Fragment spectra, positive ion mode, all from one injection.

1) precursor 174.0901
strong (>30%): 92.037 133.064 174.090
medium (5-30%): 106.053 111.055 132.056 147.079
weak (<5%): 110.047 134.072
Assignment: Losses from the precursor: HCN to 147.079. Low-mass fragments fit 134.072 C7H8N3+, 132.056 C7H6N3+. Formula: undetermined. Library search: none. RT 654 s.

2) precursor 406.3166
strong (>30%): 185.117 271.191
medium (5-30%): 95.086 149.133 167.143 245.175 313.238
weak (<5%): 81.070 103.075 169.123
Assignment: Ion formula C21H44NO6+; adduct and structure open. A better scan would help confirm this. Much of the strong signal is not assigned to this ion. RT 655 s.

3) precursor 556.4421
strong (>30%): 89.060 [C4H9O2+] 133.086 [C6H13O3+]
medium (5-30%): 85.101 [C6H13+] 107.086 [C8H11+] 109.102 [C8H13+] 117.091 [C6H13O2+] 131.071 [C6H11O3+] 175.872 177.113 [C8H17O4+] 371.229 [C16H35O9+]
Assignment: [M+NH4]+ of C28H58O9; probably Octaethylene glycol monododecyl ether, CCCCCCCCCCCCOCCOCCOCCOCCOCCOCCOCCOCCO or a near isomer. Likely class: Organooxygen compounds. RT 658 s.
Ranked candidates for C28H58O9 [M+NH4]+: 0.73 Octaethylene glycol monododecyl ether, CCCCCCCCCCCCOCCOCCOCCOCCOCCOCCOCCOCCO; 0.27 not listed

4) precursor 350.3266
strong (>30%): 85.101 [C6H13+] 89.060 151.097 [C6H15O4+]
medium (5-30%): 133.086 333.300 [C19H41O4+]
weak (<5%): 107.070 [C4H11O3+]
Assignment: Tentatively 2-[2-(2-tridecoxyethoxy)ethoxy]ethanol, CCCCCCCCCCCCCOCCOCCOCCO or a related isomer (C19H40O4, [M+NH4]+). Likely class: Organooxygen compounds. RT 659 s.
Ranked candidates for C19H40O4 [M+NH4]+: 0.57 2-[2-(2-tridecoxyethoxy)ethoxy]ethanol, CCCCCCCCCCCCCOCCOCCOCCO; 0.43 not listed

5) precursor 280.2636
strong (>30%): 81.070 [C6H9+] 83.086 [C6H11+] 95.086 [C7H11+] 97.101 [C7H13+] 109.101 [C8H13+] 123.117 [C9H15+] 133.101 [C10H13+] 245.227 [C18H29+] 263.237 [C18H31O+] 280.264 [C18H34NO+ precursor]
Assignment: Likely the lipid FA 18:2 amide (C18H33NO, [M+H]+). RT 659 s.

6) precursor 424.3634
strong (>30%): 89.060 133.086 407.337 [C22H47O6+]
medium (5-30%): 85.101 [C6H13+] 177.112 239.149 [C10H23O6+] 257.248
weak (<5%): 151.097 [C6H15O4+]
Assignment: [M+NH4]+ of C22H46O6; probably Laureth-5, CCCCCCCCCCCCOCCOCCOCCOCCOCCO or a near isomer. Likely class: Organooxygen compounds. RT 660 s.
Ranked candidates for C22H46O6 [M+NH4]+: 0.82 Laureth-5, CCCCCCCCCCCCOCCOCCOCCOCCOCCO; 0.18 not listed

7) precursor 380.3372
strong (>30%): 89.060 133.086 195.123 [C8H19O5+] 363.311 [C20H43O5+]
medium (5-30%): 85.101 [C6H13+] 107.070 [C4H11O3+] 151.097 [C6H15O4+] 177.113 257.248
Assignment: [M+NH4]+ of C20H42O5; probably 3,6,9,12-Tetraoxatetracosan-1-ol, CCCCCCCCCCCCOCCOCCOCCOCCO or a near isomer. Likely class: Organooxygen compounds. RT 660 s.
Ranked candidates for C20H42O5 [M+NH4]+: 0.83 3,6,9,12-Tetraoxatetracosan-1-ol, CCCCCCCCCCCCOCCOCCOCCOCCO; 0.06 2-[2-[2-[2-(3-methylundecoxy)ethoxy]ethoxy]ethoxy]ethanol, CCCCCCCCC(C)CCOCCOCCOCCOCCO; 0.11 not listed

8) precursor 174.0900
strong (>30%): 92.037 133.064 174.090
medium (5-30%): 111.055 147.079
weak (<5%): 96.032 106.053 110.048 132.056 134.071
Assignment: Losses from the precursor: HCN to 147.079. Low-mass fragments fit 134.071 C7H8N3+, 132.056 C7H6N3+. Formula: undetermined. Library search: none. RT 661 s.

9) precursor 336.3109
strong (>30%): 89.060 151.097 [C6H15O4+]
medium (5-30%): 85.101 [C6H13+] 133.086 319.284 [C18H39O4+]
weak (<5%): 107.070 [C4H11O3+]
Assignment: [M+NH4]+ of C18H38O4; probably Triethylene Glycol Monododecyl Ether, CCCCCCCCCCCCOCCOCCOCCO or a near isomer. Likely class: Organooxygen compounds. RT 662 s.
Ranked candidates for C18H38O4 [M+NH4]+: 0.72 Triethylene Glycol Monododecyl Ether, CCCCCCCCCCCCOCCOCCOCCO; 0.06 2-[2-[2-(10-methylundecoxy)ethoxy]ethoxy]ethanol, CC(C)CCCCCCCCCOCCOCCOCCO; 0.05 2-[2-[2-(3-methylundecoxy)ethoxy]ethoxy]ethanol, CCCCCCCCC(C)CCOCCOCCOCCO; 0.04 2-[2-[2-(9-methylundecoxy)ethoxy]ethoxy]ethanol, CCC(C)CCCCCCCCOCCOCCOCCO; 0.03 2-[2-[2-(5-methylundecoxy)ethoxy]ethoxy]ethanol, CCCCCCC(C)CCCCOCCOCCOCCO; 0.10 not listed

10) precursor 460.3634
strong (>30%): 99.044 [C5H7O2+] 119.086 [C9H11+] 135.080 [C9H11O+]
medium (5-30%): 83.086 [C6H11+] 93.070 [C7H9+] 95.086 [C7H11+] 107.086 [C8H11+] 111.044 [C6H7O2+] 121.101 [C9H13+] 325.237
Assignment: Ion formula probably C25H50NO6+. Another ion of the same compound would help confirm this. RT 663 s.

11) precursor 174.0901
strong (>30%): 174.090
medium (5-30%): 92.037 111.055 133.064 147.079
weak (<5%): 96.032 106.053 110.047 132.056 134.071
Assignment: Losses from the precursor: HCN to 147.079. Low-mass fragments fit 134.071 C7H8N3+, 132.056 C7H6N3+. Formula: undetermined. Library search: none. RT 667 s.

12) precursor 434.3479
strong (>30%): 199.133 [C11H19O3+]
medium (5-30%): 81.070 [C6H9+] 85.065 [C5H9O+] 95.085 [C7H11+] 109.102 [C8H13+] 119.086 [C9H11+] 185.117 [C10H17O3+] 201.149 [C11H21O3+] 213.149 [C12H21O3+] 270.206
Assignment: C23H48NO6+; most likely C23H44O6 as [M+NH4]+. No structure assigned. A better scan would help confirm this. RT 668 s.

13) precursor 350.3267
strong (>30%): 89.060 151.097 [C6H15O4+]
medium (5-30%): 133.086
Assignment: Tentatively 2-[2-(2-tridecoxyethoxy)ethoxy]ethanol, CCCCCCCCCCCCCOCCOCCOCCO or a related isomer (C19H40O4, [M+NH4]+). Likely class: Organooxygen compounds. RT 669 s.
Ranked candidates for C19H40O4 [M+NH4]+: 0.50 2-[2-(2-tridecoxyethoxy)ethoxy]ethanol, CCCCCCCCCCCCCOCCOCCOCCO; 0.09 2-[2-(2-tridecan-2-yloxyethoxy)ethoxy]ethanol, CCCCCCCCCCCC(C)OCCOCCOCCO; 0.41 not listed

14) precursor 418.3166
strong (>30%): 111.044 [C6H7O2+] 143.071 [C7H11O3+] 161.081 [C7H13O4+] 229.180 [C13H25O3+]
medium (5-30%): 81.070 [C6H9+] 85.102 [C6H13+] 109.101 [C8H13+] 115.075 [C6H11O2+] 129.055 [C6H9O3+] 201.148 [C11H21O3+]
Assignment: C22H44NO6+; most likely C22H40O6 as [M+NH4]+. No structure assigned. Likely class: Fatty Acyls. RT 669 s.

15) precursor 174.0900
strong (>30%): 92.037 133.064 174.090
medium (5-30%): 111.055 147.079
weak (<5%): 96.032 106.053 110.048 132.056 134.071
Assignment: Losses from the precursor: HCN to 147.079. Low-mass fragments fit 134.071 C7H8N3+, 132.056 C7H6N3+. Formula: undetermined. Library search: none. RT 673 s.

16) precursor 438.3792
strong (>30%): 89.060 133.086 239.149 [C10H23O6+]
medium (5-30%): 85.101 [C6H13+] 151.096 [C6H15O4+] 177.112 195.124 [C8H19O5+] 421.354
weak (<5%): 173.136 239.172
Assignment: C23H52NO6+; most likely C23H48O6 as [M+NH4]+. No structure assigned. Likely class: Organooxygen compounds. RT 674 s.
Ranked candidates for C23H48O6 [M+NH4]+: 0.20 2-[2-[2-[2-(2-tridecoxyethoxy)ethoxy]ethoxy]ethoxy]ethanol, CCCCCCCCCCCCCOCCOCCOCCOCCOCCO; 0.11 CCCCCCCCCCCC(C)OCCOCCOCCOCCOCCO (in silico); 0.69 not listed

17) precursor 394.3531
strong (>30%): 89.060 112.076 130.086 133.086 195.123 [C8H19O5+]
medium (5-30%): 85.101 [C6H13+] 113.071 151.097 [C6H15O4+] 177.112 377.327 [C21H45O5+]
Assignment: Ion formula probably C21H48NO5+. RT 674 s.

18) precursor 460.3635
strong (>30%): 95.086 [C7H11+] 119.086 [C9H11+] 189.112 [C9H17O4+] 311.222 343.248 [C19H35O5+]
medium (5-30%): 81.070 [C6H9+] 243.159 [C13H23O4+] 265.216 275.200 293.212
Assignment: C25H50NO6+; most likely C25H46O6 as [M+NH4]+. No structure assigned. A better scan would help confirm this. RT 679 s.

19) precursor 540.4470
strong (>30%): 89.060 133.086 327.202 [C14H31O8+]
medium (5-30%): 177.112
Assignment: Tentatively CCCCCCCCCCCCCCOCCOCCOCCOCCOCCOCCOCCO or a related isomer (C28H58O8, [M+NH4]+). Likely class: Organooxygen compounds. RT 680 s.
Ranked candidates for C28H58O8 [M+NH4]+: 0.61 CCCCCCCCCCCCCCOCCOCCOCCOCCOCCOCCOCCO; 0.39 not listed

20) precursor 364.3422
strong (>30%): 89.060 151.097 [C6H15O4+]
medium (5-30%): 133.086
Assignment: Tentatively 2-[2-(2-tetradecoxyethoxy)ethoxy]ethanol, CCCCCCCCCCCCCCOCCOCCOCCO or a related isomer (C20H42O4, [M+NH4]+). Likely class: Organooxygen compounds. RT 683 s.
Ranked candidates for C20H42O4 [M+NH4]+: 0.70 2-[2-(2-tetradecoxyethoxy)ethoxy]ethanol, CCCCCCCCCCCCCCOCCOCCOCCO; 0.30 not listed

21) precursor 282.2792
strong (>30%): 83.086 [C6H11+] 95.086 [C7H11+] 97.101 [C7H13+] 247.242 [C18H31+] 265.253 [C18H33O+] 282.279 [C18H36NO+ precursor]
medium (5-30%): 81.070 [C6H9+] 109.101 [C8H13+] 111.117 [C8H15+] 135.117 [C10H15+]
Assignment: A weak lead: FA 18:1 amide, C18H35NO, [M+H]+. RT 683 s.

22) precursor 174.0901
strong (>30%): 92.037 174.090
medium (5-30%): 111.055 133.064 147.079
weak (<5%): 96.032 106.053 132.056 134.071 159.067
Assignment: Losses from the precursor: HCN to 147.079. Low-mass fragments fit 134.071 C7H8N3+, 132.056 C7H6N3+. Formula: undetermined. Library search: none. RT 684 s.

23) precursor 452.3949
strong (>30%): 89.060 133.086
medium (5-30%): 85.101 [C6H13+] 177.112 239.149 [C10H23O6+] 435.368 [C24H51O6+]
weak (<5%): 83.086 [C6H11+] 97.101 [C7H13+] 151.097 [C6H15O4+]
Assignment: [M+NH4]+ of C24H50O6; probably CCCCCCCCCCCCCCOCCOCCOCCOCCOCCO or a near isomer. Likely class: Organooxygen compounds. RT 687 s.
Ranked candidates for C24H50O6 [M+NH4]+: 0.73 CCCCCCCCCCCCCCOCCOCCOCCOCCOCCO; 0.27 not listed

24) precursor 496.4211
strong (>30%): 89.060 133.086
medium (5-30%): 85.101 [C6H13+] 123.116 [C9H15+] 151.113 [C10H15O+] 177.113 231.185 283.176 [C12H27O7+] 285.279 479.395 [C26H55O7+]
Assignment: Tentatively 3,6,9,12,15,18-Hexaoxadotriacontan-1-ol, CCCCCCCCCCCCCCOCCOCCOCCOCCOCCOCCO or a related isomer (C26H54O7, [M+NH4]+). Likely class: Organooxygen compounds. RT 687 s.
Ranked candidates for C26H54O7 [M+NH4]+: 0.57 3,6,9,12,15,18-Hexaoxadotriacontan-1-ol, CCCCCCCCCCCCCCOCCOCCOCCOCCOCCOCCO; 0.43 not listed

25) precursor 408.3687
strong (>30%): 89.060 133.086 195.123 [C8H19O5+] 391.343 [C22H47O5+]
medium (5-30%): 85.101 [C6H13+] 107.070 [C4H11O3+] 151.097 [C6H15O4+] 177.113
Assignment: Tentatively 2-[2-[2-(2-tetradecoxyethoxy)ethoxy]ethoxy]ethanol, CCCCCCCCCCCCCCOCCOCCOCCOCCO or a related isomer (C22H46O5, [M+NH4]+). Likely class: Organooxygen compounds. RT 688 s.
Ranked candidates for C22H46O5 [M+NH4]+: 0.68 2-[2-[2-(2-tetradecoxyethoxy)ethoxy]ethoxy]ethanol, CCCCCCCCCCCCCCOCCOCCOCCOCCO; 0.32 not listed

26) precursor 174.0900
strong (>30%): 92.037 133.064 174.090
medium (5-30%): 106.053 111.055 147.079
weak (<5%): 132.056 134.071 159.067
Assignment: Losses from the precursor: HCN to 147.079. Low-mass fragments fit 134.071 C7H8N3+, 132.056 C7H6N3+. Formula: undetermined. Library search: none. RT 690 s.

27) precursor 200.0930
strong (>30%): 109.040 118.040 [C6H4N3+] 136.051 159.067 [C8H7N4+] 160.075 [C8H8N4+•] 200.093 [C10H10N5+ precursor]
medium (5-30%): 132.056 [C7H6N3+] 133.064 [C7H7N3+•] 173.082 [C9H9N4+] 177.077
Assignment: Ion formula C10H10N5+; adduct and structure open. RT 693 s.

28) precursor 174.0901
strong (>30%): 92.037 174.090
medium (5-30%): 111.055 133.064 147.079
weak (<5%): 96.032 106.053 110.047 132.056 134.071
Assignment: Losses from the precursor: HCN to 147.079. Low-mass fragments fit 134.071 C7H8N3+, 132.056 C7H6N3+. Formula: undetermined. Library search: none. RT 696 s.

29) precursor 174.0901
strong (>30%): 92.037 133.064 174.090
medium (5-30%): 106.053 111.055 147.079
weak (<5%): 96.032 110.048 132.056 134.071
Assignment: Losses from the precursor: HCN to 147.079. Low-mass fragments fit 134.071 C7H8N3+, 132.056 C7H6N3+. Formula: undetermined. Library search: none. RT 702 s.

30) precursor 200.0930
strong (>30%): 109.040 118.040 [C6H4N3+] 136.051 159.067 [C8H7N4+] 160.075 [C8H8N4+•] 200.093 [C10H10N5+ precursor]
medium (5-30%): 132.056 [C7H6N3+] 133.064 [C7H7N3+•] 173.082 [C9H9N4+] 177.077
Assignment: Ion formula C10H10N5+; adduct and structure open. RT 704 s.

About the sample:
Source given for the study: environmental samples
Acquired on: Q Exactive
This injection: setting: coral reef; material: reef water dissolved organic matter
Study: Moorea2021 Diel PearlJam Recharge
Tags: Coral reefs, DOM
Repository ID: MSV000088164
